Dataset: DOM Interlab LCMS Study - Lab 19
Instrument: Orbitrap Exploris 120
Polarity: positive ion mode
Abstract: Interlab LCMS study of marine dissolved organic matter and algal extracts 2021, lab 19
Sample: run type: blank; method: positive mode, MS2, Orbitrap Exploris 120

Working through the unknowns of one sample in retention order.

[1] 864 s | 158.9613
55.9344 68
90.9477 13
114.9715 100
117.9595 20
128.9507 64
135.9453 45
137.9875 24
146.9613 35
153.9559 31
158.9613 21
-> Reads as inorganic or metal-containing ion. Confidence 0.80.

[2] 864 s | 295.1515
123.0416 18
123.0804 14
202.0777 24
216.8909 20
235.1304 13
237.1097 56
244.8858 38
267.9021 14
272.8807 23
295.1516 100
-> Losses from the precursor: C2H4O2 to 235.1304. Likely formula C14H24O5 ([M+Na]+, ion C14H24NaO5+).

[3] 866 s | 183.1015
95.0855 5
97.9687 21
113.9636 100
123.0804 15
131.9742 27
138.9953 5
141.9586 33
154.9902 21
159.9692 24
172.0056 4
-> Reads as inorganic or metal-containing ion. This scan alone may not settle the call. Confidence 0.78.
